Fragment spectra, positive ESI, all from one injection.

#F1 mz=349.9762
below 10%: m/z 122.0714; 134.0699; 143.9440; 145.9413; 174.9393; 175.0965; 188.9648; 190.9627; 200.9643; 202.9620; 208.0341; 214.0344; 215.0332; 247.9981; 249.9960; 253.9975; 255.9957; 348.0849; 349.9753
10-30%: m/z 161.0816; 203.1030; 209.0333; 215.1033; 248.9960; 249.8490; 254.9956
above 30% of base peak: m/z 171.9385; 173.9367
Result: Probably not a sample metabolite as such: iron adduct ion, FeC13H12NO5S+. Elutes at 316 s.

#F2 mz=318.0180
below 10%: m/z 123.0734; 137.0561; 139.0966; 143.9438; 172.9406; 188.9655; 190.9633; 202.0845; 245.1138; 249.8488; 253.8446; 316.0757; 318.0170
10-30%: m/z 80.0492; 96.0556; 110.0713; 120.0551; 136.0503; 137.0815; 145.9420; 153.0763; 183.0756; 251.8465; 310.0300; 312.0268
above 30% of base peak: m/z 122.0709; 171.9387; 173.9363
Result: Low-mass fragments fit 80.0492 C5H6N+. No confident formula. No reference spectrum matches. Elutes at 316 s.

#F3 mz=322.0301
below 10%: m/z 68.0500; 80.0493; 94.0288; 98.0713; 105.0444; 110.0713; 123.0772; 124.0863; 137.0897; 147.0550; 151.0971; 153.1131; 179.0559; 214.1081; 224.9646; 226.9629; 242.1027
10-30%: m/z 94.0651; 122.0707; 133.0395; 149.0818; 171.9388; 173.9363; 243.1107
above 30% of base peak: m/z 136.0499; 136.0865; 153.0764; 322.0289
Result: Ion formula probably C12H13BrN5O+. Elutes at 316 s.
Peaks:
m/z 322.0289 C12H13BrN5O+ precursor
m/z 243.1107 C12H13N5O+•
m/z 242.1027 C12H12N5O+
m/z 214.1081 C11H12N5+
m/z 171.9388 C5H3BrNO+
m/z 153.0764 C6H9N4O+
m/z 151.0971 C7H11N4+
m/z 149.0818 C7H9N4+
m/z 136.0865 C7H10N3+
m/z 136.0499 C6H6N3O+
m/z 133.0395 C7H5N2O+
m/z 124.0863 C6H10N3+
m/z 122.0707 C6H8N3+
m/z 110.0713 C5H8N3+
m/z 105.0444 C6H5N2+
m/z 94.0651 C6H8N+
m/z 94.0288 C5H4NO+
m/z 80.0493 C5H6N+
m/z 68.0500 C4H6N+

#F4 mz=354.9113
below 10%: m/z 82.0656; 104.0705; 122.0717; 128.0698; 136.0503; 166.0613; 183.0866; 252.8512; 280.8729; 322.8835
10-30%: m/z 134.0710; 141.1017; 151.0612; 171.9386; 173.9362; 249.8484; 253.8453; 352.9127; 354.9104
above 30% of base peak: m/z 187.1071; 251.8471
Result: Reads as inorganic or metal-containing ion. A better scan would help confirm this. Elutes at 317 s.

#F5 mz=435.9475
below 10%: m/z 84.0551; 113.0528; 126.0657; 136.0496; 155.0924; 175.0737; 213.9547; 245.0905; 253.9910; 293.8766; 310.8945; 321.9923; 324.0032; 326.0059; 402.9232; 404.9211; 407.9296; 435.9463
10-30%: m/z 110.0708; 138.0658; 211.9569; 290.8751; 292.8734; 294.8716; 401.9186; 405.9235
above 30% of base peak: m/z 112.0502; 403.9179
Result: Low-mass fragments fit 138.0658 C6H8N3O+, 126.0657 C5H8N3O+, 112.0502 C4H6N3O+, 110.0708 C5H8N3+. No confident formula. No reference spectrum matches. Elutes at 318 s.

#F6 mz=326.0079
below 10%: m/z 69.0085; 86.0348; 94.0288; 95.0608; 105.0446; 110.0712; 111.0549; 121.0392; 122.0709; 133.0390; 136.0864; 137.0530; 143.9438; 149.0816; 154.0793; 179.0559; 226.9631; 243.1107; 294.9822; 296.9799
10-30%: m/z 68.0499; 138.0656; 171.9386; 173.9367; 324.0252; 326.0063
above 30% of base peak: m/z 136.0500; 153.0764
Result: Low-mass fragments fit 122.0709 C6H8N3+, 68.0499 C4H6N+. No confident formula. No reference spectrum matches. Elutes at 321 s.

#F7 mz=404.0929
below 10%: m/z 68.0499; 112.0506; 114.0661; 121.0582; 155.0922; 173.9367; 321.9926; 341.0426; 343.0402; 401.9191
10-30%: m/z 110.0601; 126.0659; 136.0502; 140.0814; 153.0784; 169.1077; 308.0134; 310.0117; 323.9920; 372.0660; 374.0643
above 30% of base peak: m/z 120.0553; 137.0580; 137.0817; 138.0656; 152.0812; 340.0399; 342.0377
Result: Losses from the precursor: CH4O to 372.0660. Low-mass fragments fit 155.0922 C6H11N4O+, 152.0812 C7H10N3O+, 140.0814 C6H10N3O+, 138.0656 C6H8N3O+, 126.0659 C5H8N3O+, 120.0553 C6H6N3+, 114.0661 C4H8N3O+, 68.0499 C4H6N+. No confident formula. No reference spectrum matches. Elutes at 325 s.

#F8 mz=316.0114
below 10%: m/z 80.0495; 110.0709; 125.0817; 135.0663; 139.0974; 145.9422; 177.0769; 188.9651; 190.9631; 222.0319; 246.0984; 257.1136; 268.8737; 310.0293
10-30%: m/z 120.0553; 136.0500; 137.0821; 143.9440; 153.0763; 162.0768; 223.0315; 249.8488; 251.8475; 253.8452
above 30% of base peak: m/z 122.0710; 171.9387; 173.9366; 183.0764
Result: Low-mass fragments fit 110.0709 C5H8N3+, 80.0495 C5H6N+. No confident formula. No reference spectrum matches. Elutes at 325 s.

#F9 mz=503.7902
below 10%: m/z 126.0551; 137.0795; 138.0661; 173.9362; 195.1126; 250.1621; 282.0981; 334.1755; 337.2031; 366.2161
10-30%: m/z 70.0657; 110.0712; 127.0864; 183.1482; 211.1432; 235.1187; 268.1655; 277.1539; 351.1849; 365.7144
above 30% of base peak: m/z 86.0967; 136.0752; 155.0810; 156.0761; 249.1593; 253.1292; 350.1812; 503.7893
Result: Low-mass fragments fit 156.0761 C6H10N3O2+, 138.0661 C6H8N3O+, 110.0712 C5H8N3+, 86.0967 C5H12N+, 70.0657 C4H8N+. Commonly read as 110.0712 (histidine immonium), 86.0967 (leucine or isoleucine immonium), though other structures fit. No confident formula. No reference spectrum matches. Elutes at 326 s.

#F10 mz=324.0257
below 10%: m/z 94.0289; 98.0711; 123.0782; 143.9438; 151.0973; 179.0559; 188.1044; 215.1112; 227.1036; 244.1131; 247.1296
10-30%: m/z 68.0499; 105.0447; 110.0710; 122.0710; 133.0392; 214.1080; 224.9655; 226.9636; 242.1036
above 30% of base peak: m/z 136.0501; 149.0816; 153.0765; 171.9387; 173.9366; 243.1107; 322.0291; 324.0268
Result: Low-mass fragments fit 122.0710 C6H8N3+, 110.0710 C5H8N3+, 105.0447 C6H5N2+, 98.0711 C4H8N3+, 68.0499 C4H6N+. No confident formula. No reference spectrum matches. Elutes at 328 s.

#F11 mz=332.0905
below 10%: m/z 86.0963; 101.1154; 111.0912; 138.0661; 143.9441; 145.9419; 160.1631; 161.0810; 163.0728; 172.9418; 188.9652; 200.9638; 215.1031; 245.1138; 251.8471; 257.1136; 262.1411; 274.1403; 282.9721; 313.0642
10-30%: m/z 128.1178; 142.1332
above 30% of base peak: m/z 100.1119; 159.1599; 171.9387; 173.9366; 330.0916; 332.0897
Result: Ion formula probably C12H21BrN5O+. The selected precursor is its M+2 isotope peak. Elutes at 328 s.

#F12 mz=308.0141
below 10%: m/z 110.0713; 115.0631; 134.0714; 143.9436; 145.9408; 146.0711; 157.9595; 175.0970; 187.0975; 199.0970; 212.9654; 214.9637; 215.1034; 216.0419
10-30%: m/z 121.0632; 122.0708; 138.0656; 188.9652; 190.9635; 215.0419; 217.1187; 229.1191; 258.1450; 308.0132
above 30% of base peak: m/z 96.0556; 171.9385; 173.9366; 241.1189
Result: Ion C11H11BrN5O+, likely [M+H]+ of C11H10BrN5O; structure open. A better scan would help confirm this. Elutes at 329 s.
Peaks:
m/z 308.0132 C11H11BrN5O+ precursor
m/z 212.9654 C7H6BrN2O+
m/z 199.0970 C11H11N4+
m/z 188.9652 C5H6BrN2O+
m/z 187.0975 C10H11N4+
m/z 175.0970 C9H11N4+
m/z 157.9595 C5H5BrN+
m/z 146.0711 C8H8N3+
m/z 143.9436 C4H3BrN+
m/z 138.0656 C6H8N3O+
m/z 134.0714 C7H8N3+
m/z 122.0708 C6H8N3+
m/z 121.0632 C6H7N3+•
m/z 110.0713 C5H8N3+
m/z 96.0556 C4H6N3+

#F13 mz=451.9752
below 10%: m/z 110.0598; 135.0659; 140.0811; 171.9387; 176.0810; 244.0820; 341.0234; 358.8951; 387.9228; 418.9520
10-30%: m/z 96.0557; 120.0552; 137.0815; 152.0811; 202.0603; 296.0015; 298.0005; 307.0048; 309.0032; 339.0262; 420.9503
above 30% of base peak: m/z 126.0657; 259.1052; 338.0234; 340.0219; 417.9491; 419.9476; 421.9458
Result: Losses from the precursor: CH4O to 419.9476. Low-mass fragments fit 126.0657 C5H8N3O+, 120.0552 C6H6N3+. No confident formula. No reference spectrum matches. Elutes at 330 s.

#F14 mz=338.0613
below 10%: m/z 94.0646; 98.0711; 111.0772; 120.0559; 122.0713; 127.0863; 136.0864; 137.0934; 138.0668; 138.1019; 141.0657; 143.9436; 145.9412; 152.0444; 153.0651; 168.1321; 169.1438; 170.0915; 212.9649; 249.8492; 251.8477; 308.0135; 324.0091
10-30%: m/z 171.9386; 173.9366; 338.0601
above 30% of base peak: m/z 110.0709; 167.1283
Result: Low-mass fragments fit 136.0864 C7H10N3+, 110.0709 C5H8N3+. Commonly read as 110.0709 (histidine immonium), though other structures fit. No confident formula. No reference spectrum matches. Elutes at 330 s.

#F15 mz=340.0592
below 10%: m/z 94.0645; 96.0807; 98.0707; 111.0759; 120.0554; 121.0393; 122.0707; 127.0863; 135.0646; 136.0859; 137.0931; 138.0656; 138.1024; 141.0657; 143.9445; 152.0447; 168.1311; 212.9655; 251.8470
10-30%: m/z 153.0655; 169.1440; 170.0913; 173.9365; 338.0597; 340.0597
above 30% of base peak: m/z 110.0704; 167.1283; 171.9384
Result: Low-mass fragments fit 141.0657 C6H9N2O2+, 138.1024 C7H12N3+. No confident formula. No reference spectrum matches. Elutes at 332 s.

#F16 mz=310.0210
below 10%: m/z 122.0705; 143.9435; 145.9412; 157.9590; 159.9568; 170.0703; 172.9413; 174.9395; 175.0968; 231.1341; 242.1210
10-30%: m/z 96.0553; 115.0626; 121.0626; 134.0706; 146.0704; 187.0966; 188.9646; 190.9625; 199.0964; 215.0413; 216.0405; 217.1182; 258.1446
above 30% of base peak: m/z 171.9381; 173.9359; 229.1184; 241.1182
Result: Low-mass fragments fit 134.0706 C7H8N3+, 96.0553 C4H6N3+. No confident formula. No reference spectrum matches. Elutes at 333 s.

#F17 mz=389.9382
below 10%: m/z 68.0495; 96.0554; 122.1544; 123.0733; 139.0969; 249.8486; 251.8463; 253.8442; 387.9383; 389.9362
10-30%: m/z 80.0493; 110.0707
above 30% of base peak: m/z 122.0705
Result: Low-mass fragments fit 110.0707 C5H8N3+, 80.0493 C5H6N+. Commonly read as 110.0707 (histidine immonium), though other structures fit. No confident formula. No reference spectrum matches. Elutes at 338 s.

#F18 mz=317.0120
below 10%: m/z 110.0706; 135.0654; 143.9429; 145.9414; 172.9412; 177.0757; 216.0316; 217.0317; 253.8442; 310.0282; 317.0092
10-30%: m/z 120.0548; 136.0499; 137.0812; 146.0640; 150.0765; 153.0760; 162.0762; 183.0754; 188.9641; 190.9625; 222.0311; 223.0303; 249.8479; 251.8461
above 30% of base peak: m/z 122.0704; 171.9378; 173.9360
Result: Low-mass fragments fit 110.0706 C5H8N3+. No confident formula. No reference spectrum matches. Elutes at 338 s.

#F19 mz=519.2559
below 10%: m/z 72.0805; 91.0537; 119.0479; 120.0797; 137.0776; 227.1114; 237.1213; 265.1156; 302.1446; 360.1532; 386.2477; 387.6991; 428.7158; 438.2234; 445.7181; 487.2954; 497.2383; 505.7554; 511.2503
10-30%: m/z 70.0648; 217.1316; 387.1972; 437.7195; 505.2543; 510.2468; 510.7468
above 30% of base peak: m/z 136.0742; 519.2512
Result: Low-mass fragments fit 91.0537 C7H7+, 70.0648 C4H8N+. Commonly read as 70.0648 (proline immonium), though other structures fit. No confident formula. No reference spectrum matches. Elutes at 345 s.

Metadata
Sample origin: Axinella (sponge)
Run details: method: C18 reversed phase, positive ESI, Bruker ImpactII Qq-TOF; material: frozen sponge tissue; setting: Solomon Islands; extract: dichloromethane-methanol (1:1)
Title: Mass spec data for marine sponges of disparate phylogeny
